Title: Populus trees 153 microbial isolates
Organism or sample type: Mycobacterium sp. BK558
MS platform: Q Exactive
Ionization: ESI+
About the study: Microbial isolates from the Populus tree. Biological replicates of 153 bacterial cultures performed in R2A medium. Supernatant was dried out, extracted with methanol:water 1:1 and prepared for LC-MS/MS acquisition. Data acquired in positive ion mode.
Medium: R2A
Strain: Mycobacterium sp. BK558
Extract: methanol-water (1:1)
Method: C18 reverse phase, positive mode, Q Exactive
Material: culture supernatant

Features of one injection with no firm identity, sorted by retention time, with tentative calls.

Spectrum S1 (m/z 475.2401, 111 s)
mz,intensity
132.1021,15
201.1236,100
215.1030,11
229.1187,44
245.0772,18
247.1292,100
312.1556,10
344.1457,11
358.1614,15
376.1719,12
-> C20H35N4O9+; most likely C20H34N4O9 as [M+H]+. No structure assigned. This scan alone may not settle the call. Estimated probability 0.85.
Assigned peaks: 376.1719 C15H26N3O8+; 358.1614 C15H24N3O7+; 344.1457 C14H22N3O7+; 312.1556 C14H22N3O5+; 247.1292 C10H19N2O5+; 245.0772 C9H13N2O6+; 229.1187 C10H17N2O4+; 215.1030 C9H15N2O4+; 201.1236 C9H17N2O3+; 132.1021 C6H14NO2+

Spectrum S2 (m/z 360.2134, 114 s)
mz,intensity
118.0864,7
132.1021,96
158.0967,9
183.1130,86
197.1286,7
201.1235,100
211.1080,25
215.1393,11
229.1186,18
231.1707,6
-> [M+H]+ of C16H29N3O6; a weak lead is Glu-Val-Leu, CC(C)CC(NC(=O)C(NC(=O)C(N)CCC(=O)O)C(C)C)C(=O)O or something close to it. Estimated probability 0.51.
Assigned peaks: 231.1707 C11H23N2O3+; 229.1186 C10H17N2O4+; 215.1393 C10H19N2O3+; 211.1080 C10H15N2O3+; 201.1235 C9H17N2O3+; 197.1286 C10H17N2O2+; 183.1130 C9H15N2O2+; 158.0967 C11H12N+; 132.1021 C6H14NO2+; 118.0864 C5H12NO2+

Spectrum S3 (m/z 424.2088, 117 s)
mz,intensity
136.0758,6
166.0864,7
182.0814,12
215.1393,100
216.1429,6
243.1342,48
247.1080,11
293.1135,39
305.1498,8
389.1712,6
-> [M+H]+ of C20H29N3O7; a weak lead is Ile-Tyr-Glu, CCC(C)C(N)C(=O)NC(Cc1ccc(O)cc1)C(=O)NC(CCC(=O)O)C(=O)O or something close to it. Estimated probability 0.52.
Assigned peaks: 389.1712 C20H25N2O6+; 305.1498 C16H21N2O4+; 293.1135 C14H17N2O5+; 247.1080 C13H15N2O3+; 243.1342 C11H19N2O4+; 215.1393 C10H19N2O3+; 182.0814 C9H12NO3+; 166.0864 C9H12NO2+; 136.0758 C8H10NO+

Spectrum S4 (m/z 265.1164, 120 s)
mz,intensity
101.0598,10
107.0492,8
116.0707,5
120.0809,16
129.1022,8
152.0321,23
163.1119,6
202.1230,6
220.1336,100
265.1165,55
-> Small ions: 120.0809 C8H10N+, 116.0707 C5H10NO2+, 107.0492 C7H7O+, 101.0598 C5H9O2+.

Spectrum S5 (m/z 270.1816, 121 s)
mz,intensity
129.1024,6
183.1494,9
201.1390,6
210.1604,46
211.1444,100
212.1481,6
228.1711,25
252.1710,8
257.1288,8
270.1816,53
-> C13H24N3O3+; most likely C13H23N3O3 as [M+H]+. No structure assigned. Likely class: Carboxylic acids and derivatives. Estimated probability 0.72.
Assigned peaks: 270.1816 C13H24N3O3+ (precursor); 252.1710 C13H22N3O2+; 228.1711 C11H22N3O2+; 211.1444 C11H19N2O2+; 210.1604 C11H20N3O+; 183.1494 C10H19N2O+

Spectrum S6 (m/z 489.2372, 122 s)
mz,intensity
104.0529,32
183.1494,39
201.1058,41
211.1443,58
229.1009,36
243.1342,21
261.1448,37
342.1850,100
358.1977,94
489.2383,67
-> Ion formula probably C21H37N4O7S+. Estimated probability 0.70.
Assigned peaks: 489.2383 C21H37N4O7S+ (precursor); 358.1977 C16H28N3O6+; 342.1850 C16H28N3O3S+; 261.1448 C11H21N2O5+; 243.1342 C11H19N2O4+; 211.1443 C11H19N2O2+; 201.1058 C9H17N2OS+; 183.1494 C10H19N2O+; 104.0529 C4H10NS+

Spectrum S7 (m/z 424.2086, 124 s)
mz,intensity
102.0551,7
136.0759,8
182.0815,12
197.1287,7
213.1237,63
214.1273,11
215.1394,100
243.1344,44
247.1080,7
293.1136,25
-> [M+H]+ of C20H29N3O7; a weak lead is Ile-Tyr-Glu, CCC(C)C(N)C(=O)NC(Cc1ccc(O)cc1)C(=O)NC(CCC(=O)O)C(=O)O or something close to it. Estimated probability 0.52.
Assigned peaks: 293.1136 C14H17N2O5+; 247.1080 C13H15N2O3+; 243.1344 C11H19N2O4+; 215.1394 C10H19N2O3+; 213.1237 C10H17N2O3+; 197.1287 C10H17N2O2+; 182.0815 C9H12NO3+; 136.0759 C8H10NO+; 102.0551 C4H8NO2+

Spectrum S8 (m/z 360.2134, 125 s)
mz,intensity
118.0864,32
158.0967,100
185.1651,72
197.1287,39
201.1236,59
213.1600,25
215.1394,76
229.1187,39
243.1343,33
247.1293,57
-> [M+H]+ of C16H29N3O6; a weak lead is Ile-Val-Glu, CCC(C)C(N)C(=O)NC(C(=O)NC(CCC(=O)O)C(=O)O)C(C)C or something close to it. Estimated probability 0.50.
Assigned peaks: 247.1293 C10H19N2O5+; 243.1343 C11H19N2O4+; 229.1187 C10H17N2O4+; 215.1394 C10H19N2O3+; 213.1600 C11H21N2O2+; 201.1236 C9H17N2O3+; 197.1287 C10H17N2O2+; 185.1651 C10H21N2O+; 158.0967 C11H12N+; 118.0864 C5H12NO2+

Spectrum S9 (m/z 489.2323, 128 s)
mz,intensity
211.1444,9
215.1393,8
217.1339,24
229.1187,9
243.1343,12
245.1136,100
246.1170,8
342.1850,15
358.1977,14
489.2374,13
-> Unknown.

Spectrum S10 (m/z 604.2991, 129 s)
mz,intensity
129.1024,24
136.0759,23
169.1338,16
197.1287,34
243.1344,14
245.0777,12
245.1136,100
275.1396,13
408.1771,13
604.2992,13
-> C29H42N5O9+; most likely C29H41N5O9 as [M+H]+. No structure assigned. Estimated probability 0.89.
Assigned peaks: 604.2992 C29H42N5O9+ (precursor); 408.1771 C19H26N3O7+; 275.1396 C15H19N2O3+; 245.1136 C10H17N2O5+; 245.0777 C9H13N2O6+; 243.1344 C11H19N2O4+; 197.1287 C10H17N2O2+; 169.1338 C9H17N2O+; 136.0759 C8H10NO+

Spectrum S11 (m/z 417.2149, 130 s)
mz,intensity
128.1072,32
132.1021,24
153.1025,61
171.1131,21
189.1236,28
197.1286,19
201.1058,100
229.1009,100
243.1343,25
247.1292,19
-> C18H33N4O5S+; most likely C18H32N4O5S as [M+H]+. No structure assigned. Likely class: Polypeptides. Estimated probability 0.80.
Structure candidates for C18H32N4O5S [M+H]+, most likely first: 0.12 CSCCC(NC(=O)C1CCCN1)C(=O)NC(CC(C)C)C(=O)NCC(=O)O (in silico); 0.88 other
Assigned peaks: 247.1292 C10H19N2O5+; 243.1343 C11H19N2O4+; 201.1058 C9H17N2OS+; 197.1286 C10H17N2O2+; 189.1236 C8H17N2O3+; 171.1131 C8H15N2O2+; 153.1025 C8H13N2O+; 132.1021 C6H14NO2+; 128.1072 C7H14NO+

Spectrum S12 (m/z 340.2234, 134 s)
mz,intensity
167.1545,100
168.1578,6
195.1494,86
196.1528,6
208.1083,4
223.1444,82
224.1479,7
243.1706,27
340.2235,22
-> Ion formula probably C17H30N3O4+. Estimated probability 0.78.
Assigned peaks: 340.2235 C17H30N3O4+ (precursor); 243.1706 C12H23N2O3+; 223.1444 C12H19N2O2+; 208.1083 C10H14N3O2+; 195.1494 C11H19N2O+; 167.1545 C10H19N2+

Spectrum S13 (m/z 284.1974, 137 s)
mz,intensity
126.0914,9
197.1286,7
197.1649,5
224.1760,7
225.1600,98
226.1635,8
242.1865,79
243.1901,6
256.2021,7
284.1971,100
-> C14H26N3O3+; most likely C14H25N3O3 as [M+H]+. No structure assigned. Estimated probability 0.72.
Structure candidates for C14H25N3O3 [M+H]+, most likely first: 0.13 CC(=O)NCCCCC1NC(=O)C(CC(C)C)NC1=O (in silico); 0.87 other
Assigned peaks: 284.1971 C14H26N3O3+ (precursor); 256.2021 C13H26N3O2+; 242.1865 C12H24N3O2+; 225.1600 C12H21N2O2+; 224.1760 C12H22N3O+; 197.1649 C11H21N2O+; 197.1286 C10H17N2O2+; 126.0914 C7H12NO+

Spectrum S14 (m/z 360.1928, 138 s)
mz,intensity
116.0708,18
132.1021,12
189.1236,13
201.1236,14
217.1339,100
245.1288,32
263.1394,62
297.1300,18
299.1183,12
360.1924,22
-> [M+H]+ of C19H25N3O4; a weak lead is Phe-Pro-Pro, NC(Cc1ccccc1)C(=O)N1CCCC1C(=O)N1CCCC1C(=O)O or something close to it. Likely class: Polypeptides. Estimated probability 0.70.
Structure candidates for C19H25N3O4 [M+H]+, most likely first: 0.70 Phe-Pro-Pro, NC(Cc1ccccc1)C(=O)N1CCCC1C(=O)N1CCCC1C(=O)O; 0.06 Pro-Phe-Pro, O=C(NC(Cc1ccccc1)C(=O)N1CCCC1C(=O)O)C1CCCN1; 0.24 other
Assigned peaks: 360.1924 C19H26N3O4+ (precursor); 263.1394 C14H19N2O3+; 245.1288 C14H17N2O2+; 217.1339 C13H17N2O+; 201.1236 C9H17N2O3+; 189.1236 C8H17N2O3+; 132.1021 C6H14NO2+; 116.0708 C5H10NO2+

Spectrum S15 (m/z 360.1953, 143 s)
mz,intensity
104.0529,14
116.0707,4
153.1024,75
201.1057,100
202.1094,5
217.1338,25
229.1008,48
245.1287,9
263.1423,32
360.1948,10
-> C16H30N3O4S+; most likely C16H29N3O4S as [M+H]+. No structure assigned. Estimated probability 0.86.
Assigned peaks: 360.1948 C16H30N3O4S+ (precursor); 263.1423 C11H23N2O3S+; 245.1287 C14H17N2O2+; 229.1008 C10H17N2O2S+; 217.1338 C13H17N2O+; 201.1057 C9H17N2OS+; 153.1024 C8H13N2O+; 116.0707 C5H10NO2+; 104.0529 C4H10NS+

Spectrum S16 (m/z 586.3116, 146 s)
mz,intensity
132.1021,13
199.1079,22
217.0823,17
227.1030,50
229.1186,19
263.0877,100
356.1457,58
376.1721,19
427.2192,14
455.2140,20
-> C26H44N5O10+; most likely C26H43N5O10 as [M+H]+. No structure assigned. Estimated probability 0.84.
Assigned peaks: 455.2140 C20H31N4O8+; 427.2192 C19H31N4O7+; 376.1721 C15H26N3O8+; 356.1457 C15H22N3O7+; 263.0877 C9H15N2O7+; 229.1186 C10H17N2O4+; 227.1030 C10H15N2O4+; 217.0823 C8H13N2O5+; 199.1079 C9H15N2O3+; 132.1021 C6H14NO2+

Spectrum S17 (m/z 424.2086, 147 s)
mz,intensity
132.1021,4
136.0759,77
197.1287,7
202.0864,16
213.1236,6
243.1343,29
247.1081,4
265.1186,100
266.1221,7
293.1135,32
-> [M+H]+ of C20H29N3O7; a weak lead is Tyr-Leu-Glu, CC(C)CC(NC(=O)C(N)Cc1ccc(O)cc1)C(=O)NC(CCC(=O)O)C(=O)O or something close to it. Estimated probability 0.51.
Assigned peaks: 293.1135 C14H17N2O5+; 265.1186 C13H17N2O4+; 247.1081 C13H15N2O3+; 243.1343 C11H19N2O4+; 213.1236 C10H17N2O3+; 202.0864 C12H12NO2+; 197.1287 C10H17N2O2+; 136.0759 C8H10NO+; 132.1021 C6H14NO2+

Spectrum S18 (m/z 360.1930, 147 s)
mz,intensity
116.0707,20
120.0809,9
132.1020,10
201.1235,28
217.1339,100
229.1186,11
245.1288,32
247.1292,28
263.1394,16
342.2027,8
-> Likely calcium adduct ion: CaC15H32N2O5+. Estimated probability 0.52.

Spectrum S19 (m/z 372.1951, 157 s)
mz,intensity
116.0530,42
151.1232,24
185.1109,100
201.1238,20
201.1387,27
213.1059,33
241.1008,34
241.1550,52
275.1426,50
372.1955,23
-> Formula candidates: C17H30N3O4S+ 0.62. The first would be C17H29N3O4S as [M+H]+. If C17H30N3O4S+: fragments: 275.1426 C12H23N2O3S+, 241.1550 C12H21N2O3+, 241.1008 C11H17N2O2S+, 213.1059 C10H17N2OS+, 201.1387 C13H17N2+, 201.1238 C9H17N2O3+, 185.1109 C9H17N2S+, 151.1232 C9H15N2+, 116.0530 C5H10NS+.

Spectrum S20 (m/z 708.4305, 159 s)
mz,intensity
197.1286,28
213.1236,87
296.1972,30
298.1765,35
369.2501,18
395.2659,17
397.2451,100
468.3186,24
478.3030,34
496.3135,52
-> [M+H]+ of C34H57N7O9; probably CC(C)C(NC(=O)C(NC(=O)C1CCCN1C(=O)C(N)C(C)O)C(C)C)C(=O)NC(C(=O)N1CCCC1C(=O)N1CCCC1C(=O)O)C(C)C or a near isomer. Likely class: Polypeptides. Estimated probability 0.80.
Structure candidates for C34H57N7O9 [M+H]+, most likely first: 0.80 CC(C)C(NC(=O)C(NC(=O)C1CCCN1C(=O)C(N)C(C)O)C(C)C)C(=O)NC(C(=O)N1CCCC1C(=O)N1CCCC1C(=O)O)C(C)C; 0.20 other
Assigned peaks: 496.3135 C24H42N5O6+; 298.1765 C14H24N3O4+; 296.1972 C15H26N3O3+; 213.1236 C10H17N2O3+; 197.1286 C10H17N2O2+

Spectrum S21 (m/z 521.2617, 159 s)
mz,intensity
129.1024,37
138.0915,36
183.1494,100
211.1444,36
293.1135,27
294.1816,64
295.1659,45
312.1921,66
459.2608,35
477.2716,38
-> C25H37N4O8+; most likely C25H36N4O8 as [M+H]+. No structure assigned. Estimated probability 0.71.
Structure candidates for C25H36N4O8 [M+H]+, most likely first: 0.09 CCC(NC(=O)C(NC(=O)C1CCCN1C(=O)C(C)NC(=O)c1cc(O)ccc1O)C(C)CC)C(=O)O; 0.05 CC(C)CC(NC(=O)C1CCCN1)C(=O)NC(CCC(=O)O)C(=O)NC(Cc1ccc(O)cc1)C(=O)O (in silico); 0.03 CCC(C)C(NC(=O)C1CCCN1)C(=O)NC(CCC(=O)O)C(=O)NC(Cc1ccc(O)cc1)C(=O)O (in silico); 0.83 other
Assigned peaks: 477.2716 C24H37N4O6+; 459.2608 C24H35N4O5+; 312.1921 C15H26N3O4+; 295.1659 C15H23N2O4+; 294.1816 C15H24N3O3+; 293.1135 C14H17N2O5+; 211.1444 C11H19N2O2+; 183.1494 C10H19N2O+; 138.0915 C8H12NO+

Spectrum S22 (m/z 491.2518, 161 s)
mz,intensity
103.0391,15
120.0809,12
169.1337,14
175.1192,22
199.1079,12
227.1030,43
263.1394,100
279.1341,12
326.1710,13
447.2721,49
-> C24H35N4O7+; most likely C24H34N4O7 as [M+H]+. No structure assigned. Estimated probability 0.76.
Assigned peaks: 326.1710 C15H24N3O5+; 279.1341 C14H19N2O4+; 263.1394 C14H19N2O3+; 227.1030 C10H15N2O4+; 199.1079 C9H15N2O3+; 175.1192 C6H15N4O2+; 169.1337 C9H17N2O+; 120.0809 C8H10N+; 103.0391 C4H7O3+

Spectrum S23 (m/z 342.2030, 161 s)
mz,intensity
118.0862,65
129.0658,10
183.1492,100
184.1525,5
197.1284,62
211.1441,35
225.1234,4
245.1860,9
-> Ion formula probably C16H28N3O5+. This scan alone may not settle the call. Estimated probability 0.82.
Assigned peaks: 245.1860 C12H25N2O3+; 225.1234 C11H17N2O3+; 211.1441 C11H19N2O2+; 197.1284 C10H17N2O2+; 183.1492 C10H19N2O+; 129.0658 C5H9N2O2+; 118.0862 C5H12NO2+

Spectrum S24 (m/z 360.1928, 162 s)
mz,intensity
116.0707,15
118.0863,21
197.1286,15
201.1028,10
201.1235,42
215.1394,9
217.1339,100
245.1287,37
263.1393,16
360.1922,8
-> [M+H]+ of C19H25N3O4; a weak lead is Pro-Phe-Pro, O=C(NC(Cc1ccccc1)C(=O)N1CCCC1C(=O)O)C1CCCN1 or something close to it. Likely class: Polypeptides. Estimated probability 0.51.
Structure candidates for C19H25N3O4 [M+H]+, most likely first: 0.28 Pro-Phe-Pro, O=C(NC(Cc1ccccc1)C(=O)N1CCCC1C(=O)O)C1CCCN1; 0.22 Phe-Pro-Pro, NC(Cc1ccccc1)C(=O)N1CCCC1C(=O)N1CCCC1C(=O)O; 0.50 other
Assigned peaks: 360.1922 C19H26N3O4+ (precursor); 263.1393 C14H19N2O3+; 245.1287 C14H17N2O2+; 217.1339 C13H17N2O+; 215.1394 C10H19N2O3+; 201.1235 C9H17N2O3+; 201.1028 C12H13N2O+; 197.1286 C10H17N2O2+; 118.0863 C5H12NO2+; 116.0707 C5H10NO2+

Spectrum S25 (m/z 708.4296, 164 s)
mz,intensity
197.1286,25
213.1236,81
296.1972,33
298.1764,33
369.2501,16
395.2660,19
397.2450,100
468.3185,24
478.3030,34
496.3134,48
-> [M+H]+ of C34H57N7O9; probably CC(C)C(NC(=O)C(NC(=O)C1CCCN1C(=O)C(N)C(C)O)C(C)C)C(=O)NC(C(=O)N1CCCC1C(=O)N1CCCC1C(=O)O)C(C)C or a near isomer. Likely class: Polypeptides. Estimated probability 0.80.
Structure candidates for C34H57N7O9 [M+H]+, most likely first: 0.80 CC(C)C(NC(=O)C(NC(=O)C1CCCN1C(=O)C(N)C(C)O)C(C)C)C(=O)NC(C(=O)N1CCCC1C(=O)N1CCCC1C(=O)O)C(C)C; 0.20 other
Assigned peaks: 496.3134 C24H42N5O6+; 395.2660 C20H35N4O4+; 298.1764 C14H24N3O4+; 296.1972 C15H26N3O3+; 213.1236 C10H17N2O3+; 197.1286 C10H17N2O2+

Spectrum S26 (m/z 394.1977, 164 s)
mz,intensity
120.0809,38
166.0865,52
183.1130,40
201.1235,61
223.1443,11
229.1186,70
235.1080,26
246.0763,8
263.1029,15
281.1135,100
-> [M+H]+ of C19H27N3O6; a weak lead is Leu-Asp-Phe, CC(C)CC(N)C(=O)NC(CC(=O)O)C(=O)NC(Cc1ccccc1)C(=O)O or something close to it. Estimated probability 0.51.
Assigned peaks: 281.1135 C13H17N2O5+; 263.1029 C13H15N2O4+; 246.0763 C13H12NO4+; 235.1080 C12H15N2O3+; 229.1186 C10H17N2O4+; 223.1443 C12H19N2O2+; 201.1235 C9H17N2O3+; 183.1130 C9H15N2O2+; 166.0865 C9H12NO2+; 120.0809 C8H10N+

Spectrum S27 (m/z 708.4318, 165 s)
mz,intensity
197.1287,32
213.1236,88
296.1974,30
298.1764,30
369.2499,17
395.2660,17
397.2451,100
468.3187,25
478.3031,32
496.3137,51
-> [M+H]+ of C34H57N7O9; probably CC(C)C(NC(=O)C(NC(=O)C1CCCN1C(=O)C(N)C(C)O)C(C)C)C(=O)NC(C(=O)N1CCCC1C(=O)N1CCCC1C(=O)O)C(C)C or a near isomer. Likely class: Polypeptides. Estimated probability 0.80.
Structure candidates for C34H57N7O9 [M+H]+, most likely first: 0.80 CC(C)C(NC(=O)C(NC(=O)C1CCCN1C(=O)C(N)C(C)O)C(C)C)C(=O)NC(C(=O)N1CCCC1C(=O)N1CCCC1C(=O)O)C(C)C; 0.20 other
Assigned peaks: 496.3137 C24H42N5O6+; 395.2660 C20H35N4O4+; 298.1764 C14H24N3O4+; 296.1974 C15H26N3O3+; 213.1236 C10H17N2O3+; 197.1287 C10H17N2O2+

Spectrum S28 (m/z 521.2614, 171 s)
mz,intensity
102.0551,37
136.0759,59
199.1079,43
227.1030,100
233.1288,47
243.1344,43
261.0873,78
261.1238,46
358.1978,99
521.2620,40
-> C25H37N4O8+; most likely C25H36N4O8 as [M+H]+. No structure assigned. Estimated probability 0.90.
Assigned peaks: 521.2620 C25H37N4O8+ (precursor); 358.1978 C16H28N3O6+; 261.1238 C14H17N2O3+; 261.0873 C13H13N2O4+; 243.1344 C11H19N2O4+; 233.1288 C13H17N2O2+; 227.1030 C10H15N2O4+; 199.1079 C9H15N2O3+; 136.0759 C8H10NO+; 102.0551 C4H8NO2+

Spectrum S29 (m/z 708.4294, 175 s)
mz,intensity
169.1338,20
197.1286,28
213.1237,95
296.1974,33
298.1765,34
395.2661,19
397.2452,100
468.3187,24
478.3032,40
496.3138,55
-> [M+H]+ of C34H57N7O9; probably CC(C)C(NC(=O)C(NC(=O)C1CCCN1C(=O)C(N)C(C)O)C(C)C)C(=O)NC(C(=O)N1CCCC1C(=O)N1CCCC1C(=O)O)C(C)C or a near isomer. Likely class: Polypeptides. Estimated probability 0.79.
Structure candidates for C34H57N7O9 [M+H]+, most likely first: 0.79 CC(C)C(NC(=O)C(NC(=O)C1CCCN1C(=O)C(N)C(C)O)C(C)C)C(=O)NC(C(=O)N1CCCC1C(=O)N1CCCC1C(=O)O)C(C)C; 0.21 other
Assigned peaks: 496.3138 C24H42N5O6+; 395.2661 C20H35N4O4+; 296.1974 C15H26N3O3+; 213.1237 C10H17N2O3+; 197.1286 C10H17N2O2+; 169.1338 C9H17N2O+

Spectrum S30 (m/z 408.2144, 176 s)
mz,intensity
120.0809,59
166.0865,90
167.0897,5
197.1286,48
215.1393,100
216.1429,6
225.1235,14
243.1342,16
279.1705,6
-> [M+H]+ of C20H29N3O6; a weak lead is Glu-Leu-Phe, CC(C)CC(NC(=O)C(N)CCC(=O)O)C(=O)NC(Cc1ccccc1)C(=O)O or something close to it. Likely class: Polypeptides. Estimated probability 0.52.
Structure candidates for C20H29N3O6 [M+H]+, most likely first: 0.27 Glu-Leu-Phe, CC(C)CC(NC(=O)C(N)CCC(=O)O)C(=O)NC(Cc1ccccc1)C(=O)O; 0.73 other
Assigned peaks: 279.1705 C15H23N2O3+; 243.1342 C11H19N2O4+; 225.1235 C11H17N2O3+; 215.1393 C10H19N2O3+; 197.1286 C10H17N2O2+; 166.0865 C9H12NO2+; 120.0809 C8H10N+

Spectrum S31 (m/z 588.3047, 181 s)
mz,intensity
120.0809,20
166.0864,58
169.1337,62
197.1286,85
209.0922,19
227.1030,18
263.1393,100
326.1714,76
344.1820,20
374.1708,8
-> [M+H]+ of C29H41N5O8; probably CC(C)C(NC(=O)C1CCCN1)C(=O)NC(CCC(=O)O)C(=O)N1CCCC1C(=O)NC(Cc1ccccc1)C(=O)O or a near isomer. Likely class: Polypeptides. Estimated probability 0.79.
Structure candidates for C29H41N5O8 [M+H]+, most likely first: 0.79 CC(C)C(NC(=O)C1CCCN1)C(=O)NC(CCC(=O)O)C(=O)N1CCCC1C(=O)NC(Cc1ccccc1)C(=O)O; 0.21 other
Assigned peaks: 374.1708 C19H24N3O5+; 344.1820 C15H26N3O6+; 326.1714 C15H24N3O5+; 263.1393 C14H19N2O3+; 227.1030 C10H15N2O4+; 209.0922 C10H13N2O3+; 197.1286 C10H17N2O2+; 169.1337 C9H17N2O+; 166.0864 C9H12NO2+; 120.0809 C8H10N+

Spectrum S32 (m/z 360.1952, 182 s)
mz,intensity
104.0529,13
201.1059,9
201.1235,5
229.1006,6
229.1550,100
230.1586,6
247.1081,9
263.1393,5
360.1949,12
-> [M+H]+ of C16H29N3O4S; a weak lead is Met-Pro-Ile, CCC(C)C(NC(=O)C1CCCN1C(=O)C(N)CCSC)C(=O)O or something close to it. Estimated probability 0.51.
Assigned peaks: 360.1949 C16H30N3O4S+ (precursor); 263.1393 C14H19N2O3+; 229.1550 C11H21N2O3+; 229.1006 C10H17N2O2S+; 201.1235 C9H17N2O3+; 201.1059 C9H17N2OS+; 104.0529 C4H10NS+

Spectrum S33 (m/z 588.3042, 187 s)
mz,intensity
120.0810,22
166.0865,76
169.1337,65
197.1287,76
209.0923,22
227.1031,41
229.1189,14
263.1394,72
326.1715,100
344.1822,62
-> [M+H]+ of C29H41N5O8; probably CC(C)C(NC(=O)C1CCCN1)C(=O)NC(CCC(=O)O)C(=O)N1CCCC1C(=O)NC(Cc1ccccc1)C(=O)O or a near isomer. Likely class: Polypeptides. Estimated probability 0.77.
Structure candidates for C29H41N5O8 [M+H]+, most likely first: 0.77 CC(C)C(NC(=O)C1CCCN1)C(=O)NC(CCC(=O)O)C(=O)N1CCCC1C(=O)NC(Cc1ccccc1)C(=O)O; 0.23 other
Assigned peaks: 344.1822 C15H26N3O6+; 326.1715 C15H24N3O5+; 263.1394 C14H19N2O3+; 229.1189 C10H17N2O4+; 227.1031 C10H15N2O4+; 209.0923 C10H13N2O3+; 197.1287 C10H17N2O2+; 169.1337 C9H17N2O+; 166.0865 C9H12NO2+; 120.0810 C8H10N+

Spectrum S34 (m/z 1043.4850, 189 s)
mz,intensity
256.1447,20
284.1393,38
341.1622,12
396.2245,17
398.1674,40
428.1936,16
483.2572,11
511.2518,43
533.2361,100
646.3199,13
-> C50H71N6O18+; most likely C25H35N3O9 as [2M+H]+. No structure assigned. This ion alone may not settle the call. Estimated probability 0.75.
Assigned peaks: 646.3199 C29H48N3O13+; 284.1393 C16H18N3O2+; 256.1447 C15H18N3O+
